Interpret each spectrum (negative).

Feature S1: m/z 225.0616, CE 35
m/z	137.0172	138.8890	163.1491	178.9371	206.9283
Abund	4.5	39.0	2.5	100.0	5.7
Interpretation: The ion is C7H13O8-. A better scan would help confirm this. Some main peaks are unassigned, so the spectrum may be mixed. The spectrum may be mixed. tR 1312 s.

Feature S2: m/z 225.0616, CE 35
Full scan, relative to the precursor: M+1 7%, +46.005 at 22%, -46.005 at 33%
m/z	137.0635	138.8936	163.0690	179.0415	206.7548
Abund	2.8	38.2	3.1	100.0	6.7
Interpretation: Ion formula probably C7H13O8-. Some main peaks are unassigned, so the spectrum may be mixed. tR 1314 s.

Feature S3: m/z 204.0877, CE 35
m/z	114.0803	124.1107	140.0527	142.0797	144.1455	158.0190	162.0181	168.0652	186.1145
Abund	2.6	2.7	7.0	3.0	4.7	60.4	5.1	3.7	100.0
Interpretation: Ion formula probably C8H14NO5-. Some main peaks are unassigned, so the spectrum may be mixed. tR 1331 s.

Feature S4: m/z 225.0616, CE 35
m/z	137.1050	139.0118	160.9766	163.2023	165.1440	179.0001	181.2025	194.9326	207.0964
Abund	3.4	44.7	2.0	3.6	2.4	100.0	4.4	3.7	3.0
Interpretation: Ion formula probably C7H13O8-. A better scan would help confirm this. Some main peaks are unassigned, so the spectrum may be mixed. The spectrum may be mixed. tR 1348 s.

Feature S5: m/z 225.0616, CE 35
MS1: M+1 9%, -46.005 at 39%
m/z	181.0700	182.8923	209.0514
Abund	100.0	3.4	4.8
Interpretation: Ion formula probably C7H13O8-. tR 1356 s.

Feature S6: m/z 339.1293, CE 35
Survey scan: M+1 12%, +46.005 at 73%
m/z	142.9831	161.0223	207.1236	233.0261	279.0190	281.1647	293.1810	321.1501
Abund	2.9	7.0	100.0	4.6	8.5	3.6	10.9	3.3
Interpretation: Formula candidates: C13H23O10- (38% of fragment height). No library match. tR 1356 s.

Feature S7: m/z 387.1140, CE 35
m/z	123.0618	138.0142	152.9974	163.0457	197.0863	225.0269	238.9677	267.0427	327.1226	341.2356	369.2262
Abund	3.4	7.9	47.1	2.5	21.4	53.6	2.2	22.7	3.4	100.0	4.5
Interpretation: Ion formula probably C13H23O13-. This ion alone may not settle the call. Some main peaks are unassigned, so the spectrum may be mixed. The spectrum may be mixed. tR 1363 s.

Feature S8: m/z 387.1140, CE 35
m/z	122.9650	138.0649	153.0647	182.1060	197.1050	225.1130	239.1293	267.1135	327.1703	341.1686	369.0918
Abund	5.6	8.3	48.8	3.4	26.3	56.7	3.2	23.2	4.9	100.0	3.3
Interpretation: Ion formula probably C13H23O13-. This ion alone may not settle the call. Some main peaks are unassigned, so the spectrum may be mixed. The spectrum may be mixed. tR 1366 s.

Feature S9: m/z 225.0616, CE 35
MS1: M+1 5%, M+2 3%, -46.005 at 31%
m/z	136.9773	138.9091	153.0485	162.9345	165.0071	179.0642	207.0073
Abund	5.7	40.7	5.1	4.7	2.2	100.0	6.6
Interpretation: Ion formula probably C7H13O8-. A better scan would help confirm this. Some main peaks are unassigned, so the spectrum may be mixed. tR 1370 s.

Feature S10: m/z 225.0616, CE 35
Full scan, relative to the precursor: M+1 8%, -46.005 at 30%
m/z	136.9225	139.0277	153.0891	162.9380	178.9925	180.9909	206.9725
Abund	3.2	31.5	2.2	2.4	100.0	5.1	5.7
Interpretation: The ion is C7H13O8-. A better scan would help confirm this. Some main peaks are unassigned, so the spectrum may be mixed. tR 1374 s.

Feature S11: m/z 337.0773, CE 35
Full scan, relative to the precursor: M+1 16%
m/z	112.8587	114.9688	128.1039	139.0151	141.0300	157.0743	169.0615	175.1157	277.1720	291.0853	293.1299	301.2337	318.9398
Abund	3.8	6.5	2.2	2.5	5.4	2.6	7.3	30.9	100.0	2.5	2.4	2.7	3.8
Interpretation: No confident formula. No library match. tR 1378 s.

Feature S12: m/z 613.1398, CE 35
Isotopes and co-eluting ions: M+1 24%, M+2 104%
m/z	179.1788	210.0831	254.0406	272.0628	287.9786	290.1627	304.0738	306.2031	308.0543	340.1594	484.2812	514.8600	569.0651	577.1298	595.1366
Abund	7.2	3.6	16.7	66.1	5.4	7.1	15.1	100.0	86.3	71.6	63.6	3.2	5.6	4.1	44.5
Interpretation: Formula candidates: C20H30N4O16P- (63% of fragment height). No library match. tR 1389 s.

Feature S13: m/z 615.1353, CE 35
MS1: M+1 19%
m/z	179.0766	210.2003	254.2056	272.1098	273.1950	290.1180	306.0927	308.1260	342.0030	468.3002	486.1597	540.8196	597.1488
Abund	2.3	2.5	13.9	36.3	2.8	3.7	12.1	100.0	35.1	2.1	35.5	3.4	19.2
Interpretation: Formula candidates: C21H33N2O15P2- (82% of fragment height). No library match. tR 1389 s.

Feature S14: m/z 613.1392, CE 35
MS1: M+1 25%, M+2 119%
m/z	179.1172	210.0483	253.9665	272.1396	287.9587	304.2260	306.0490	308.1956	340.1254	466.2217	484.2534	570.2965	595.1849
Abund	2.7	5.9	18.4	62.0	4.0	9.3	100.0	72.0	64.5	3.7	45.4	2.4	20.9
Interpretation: Ion formula probably C20H30N4O16P-. tR 1392 s.
Peak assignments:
253.9665 C4H2N2O11-•
306.0490 C9H13N3O7P-
340.1254 C12H22NO10-
Ranked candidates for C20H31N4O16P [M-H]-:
CMP-N-acetyl-beta-neuraminate, CC(=O)NC1C(O)CC(OP(=O)(O)OCC2OC(n3ccc(N)nc3=O)C(O)C2O)(C(=O)O)OC1C(O)C(O)CO (0.29)
not listed (0.71)

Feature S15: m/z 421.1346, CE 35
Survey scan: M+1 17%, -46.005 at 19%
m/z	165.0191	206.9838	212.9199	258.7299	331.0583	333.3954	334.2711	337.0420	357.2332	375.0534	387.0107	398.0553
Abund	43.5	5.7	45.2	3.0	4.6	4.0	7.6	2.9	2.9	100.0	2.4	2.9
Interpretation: The ion is C17H25O12-. A better scan would help confirm this. Some main peaks are unassigned, so the spectrum may be mixed. tR 1410 s.

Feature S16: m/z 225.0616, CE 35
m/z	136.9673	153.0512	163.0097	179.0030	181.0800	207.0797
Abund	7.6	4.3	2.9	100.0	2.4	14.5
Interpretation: Ion formula probably C7H13O8-. Some main peaks are unassigned, so the spectrum may be mixed. The spectrum may be mixed. tR 1411 s.

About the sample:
Listed for the study as a whole: Petroselinum crispum, blank sample
Acquired on: LTQ-FT (Thermo Fisher Scientific)
Run details: cultivar: Paramount; tissue: shoot; treatment: greenhouse grown, 34S labeled; organism: Petroselinum crispum
Study: LC-MS analysis of parsley
